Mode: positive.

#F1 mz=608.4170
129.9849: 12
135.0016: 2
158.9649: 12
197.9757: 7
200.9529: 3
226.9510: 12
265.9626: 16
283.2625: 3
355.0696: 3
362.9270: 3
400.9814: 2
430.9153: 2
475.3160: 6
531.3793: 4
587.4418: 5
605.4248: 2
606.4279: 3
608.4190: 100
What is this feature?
Ion formula probably C36H60NNaO3P+. This ion alone may not settle the call. Retention 15.0 min.

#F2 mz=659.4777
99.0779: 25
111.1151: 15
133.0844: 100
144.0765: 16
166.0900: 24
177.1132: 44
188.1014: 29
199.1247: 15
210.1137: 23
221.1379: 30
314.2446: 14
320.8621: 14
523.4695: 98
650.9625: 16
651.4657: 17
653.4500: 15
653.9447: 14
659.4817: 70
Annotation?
Small ions: 111.1151 C8H15+. Retention 14.3 min.

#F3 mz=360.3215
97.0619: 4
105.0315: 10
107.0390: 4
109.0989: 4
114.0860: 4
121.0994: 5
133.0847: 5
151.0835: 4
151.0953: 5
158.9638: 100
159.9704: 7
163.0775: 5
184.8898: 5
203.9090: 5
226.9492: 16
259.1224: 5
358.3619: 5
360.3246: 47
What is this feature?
Composition C22H43NNaO+; not identified further. This ion alone may not settle the call. Some main peaks are unassigned, so the spectrum may be mixed. Retention 14.3 min.

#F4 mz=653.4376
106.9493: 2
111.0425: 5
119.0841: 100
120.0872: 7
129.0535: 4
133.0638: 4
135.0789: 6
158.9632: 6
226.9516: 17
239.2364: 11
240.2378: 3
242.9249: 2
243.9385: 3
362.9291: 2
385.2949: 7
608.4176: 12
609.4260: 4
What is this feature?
Ion formula probably C40H61O7+. This ion alone may not settle the call. Retention 15.0 min.
Peak assignments: 111.0425 C6H7O2+ | 119.0841 C9H11+ | 135.0789 C9H11O+

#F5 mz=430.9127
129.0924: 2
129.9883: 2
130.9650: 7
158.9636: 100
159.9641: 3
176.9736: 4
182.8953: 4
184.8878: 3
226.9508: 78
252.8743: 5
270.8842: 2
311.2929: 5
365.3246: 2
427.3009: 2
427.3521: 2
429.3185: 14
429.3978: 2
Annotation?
Likely inorganic or metal-containing ion. Retention 14.3 min.

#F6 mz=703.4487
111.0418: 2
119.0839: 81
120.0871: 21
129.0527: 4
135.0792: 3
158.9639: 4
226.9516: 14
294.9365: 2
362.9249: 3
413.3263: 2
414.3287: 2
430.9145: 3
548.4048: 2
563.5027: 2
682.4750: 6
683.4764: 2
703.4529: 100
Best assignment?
Ion formula probably C42H64NaO7+. This ion alone may not settle the call. Retention 13.8 min.
Peak assignments: 119.0839 C9H11+ | 129.0527 C6H9O3+ | 703.4529 C42H64NaO7+ precursor

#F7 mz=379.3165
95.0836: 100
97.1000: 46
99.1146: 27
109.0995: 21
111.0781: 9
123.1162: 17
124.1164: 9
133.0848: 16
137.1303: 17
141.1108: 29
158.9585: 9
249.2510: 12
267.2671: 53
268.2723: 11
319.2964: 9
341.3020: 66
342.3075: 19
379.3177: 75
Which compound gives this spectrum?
Ranked ion formulas (unconfirmed): C24H43O3+ (66% of fragment height). Small ions: 123.1162 C9H15+, 109.0995 C8H13+, 97.1000 C7H13+. Retention 13.7 min.

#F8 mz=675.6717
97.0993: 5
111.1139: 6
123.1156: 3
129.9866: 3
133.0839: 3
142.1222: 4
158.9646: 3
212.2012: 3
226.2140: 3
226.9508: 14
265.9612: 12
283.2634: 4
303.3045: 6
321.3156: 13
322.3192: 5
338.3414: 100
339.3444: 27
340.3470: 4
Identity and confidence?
Ion formula probably C44H87N2O2+. This ion alone may not settle the call. Retention 14.3 min.

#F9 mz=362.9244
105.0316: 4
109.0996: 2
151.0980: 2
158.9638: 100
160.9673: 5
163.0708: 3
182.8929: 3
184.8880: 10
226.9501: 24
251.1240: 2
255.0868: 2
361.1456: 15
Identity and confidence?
Likely inorganic or metal-containing ion. Retention 14.7 min.

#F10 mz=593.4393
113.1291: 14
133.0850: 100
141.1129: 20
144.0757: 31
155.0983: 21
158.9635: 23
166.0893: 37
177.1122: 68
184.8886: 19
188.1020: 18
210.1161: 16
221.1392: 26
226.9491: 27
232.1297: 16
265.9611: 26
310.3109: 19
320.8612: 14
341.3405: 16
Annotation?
Small ions: 133.0850 C6H13O3+. Possible markers: 133.0850 (polyethylene glycol unit). Retention 14.4 min.

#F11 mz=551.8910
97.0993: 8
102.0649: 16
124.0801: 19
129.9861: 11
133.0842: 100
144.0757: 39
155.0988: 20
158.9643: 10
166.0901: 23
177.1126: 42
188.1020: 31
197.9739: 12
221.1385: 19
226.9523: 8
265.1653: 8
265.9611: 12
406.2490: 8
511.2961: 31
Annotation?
Small ions: 102.0649 C3H8N3O+, 97.0993 C7H13+. Retention 14.4 min.

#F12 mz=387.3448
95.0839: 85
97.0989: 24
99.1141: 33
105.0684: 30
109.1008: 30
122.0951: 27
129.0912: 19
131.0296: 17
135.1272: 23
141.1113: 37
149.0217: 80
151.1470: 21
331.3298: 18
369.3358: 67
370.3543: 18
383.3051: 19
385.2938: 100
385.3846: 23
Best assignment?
Ion formula probably C23H47O4+. Some main peaks are unassigned, so the spectrum may be mixed. Retention 14.5 min.

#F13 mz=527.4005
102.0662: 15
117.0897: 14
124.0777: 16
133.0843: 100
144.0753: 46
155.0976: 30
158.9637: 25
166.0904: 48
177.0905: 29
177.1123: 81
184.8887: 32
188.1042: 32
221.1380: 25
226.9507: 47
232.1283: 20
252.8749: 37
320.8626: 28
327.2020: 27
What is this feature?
No annotation. Retention 14.5 min.

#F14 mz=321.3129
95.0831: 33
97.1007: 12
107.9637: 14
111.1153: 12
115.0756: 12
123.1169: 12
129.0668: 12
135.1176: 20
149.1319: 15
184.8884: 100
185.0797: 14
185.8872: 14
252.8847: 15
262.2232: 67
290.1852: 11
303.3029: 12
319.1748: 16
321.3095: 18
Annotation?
Ion formula probably C22H41O+. Some main peaks are unassigned, so the spectrum may be mixed. Retention 14.3 min.

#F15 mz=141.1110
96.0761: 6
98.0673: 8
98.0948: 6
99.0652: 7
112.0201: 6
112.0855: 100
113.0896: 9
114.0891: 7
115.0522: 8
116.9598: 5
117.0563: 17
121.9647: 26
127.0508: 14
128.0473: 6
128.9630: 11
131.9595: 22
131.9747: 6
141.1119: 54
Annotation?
Ion C6H13N4+, likely [M+H]+ of C6H12N4; structure open. Retention 14.1 min.
Peak assignments: 112.0855 C5H10N3+ loss of CH3N | 141.1119 C6H13N4+ precursor
Ranked candidates for C6H12N4 [M+H]+: Methenamine, C1N2CN3CN1CN(C2)C3, p=0.30 | 1,3,5,7-tetrazatricyclo[5.1.1.13,5]decane, C1N2CN1CN1CN(C1)C2, p=0.12 | 1,3,5-triazatricyclo[3.3.1.03,7]nonan-7-amine, NC12CN3CN(CN1C3)C2, p=0.04 | none of these, p=0.54

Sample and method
Species: Xenorhabdus
MS platform: impact
Preparation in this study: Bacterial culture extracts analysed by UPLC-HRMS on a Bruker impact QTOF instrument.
Title: Xenorhabdus Photorhabdus GoetheUni
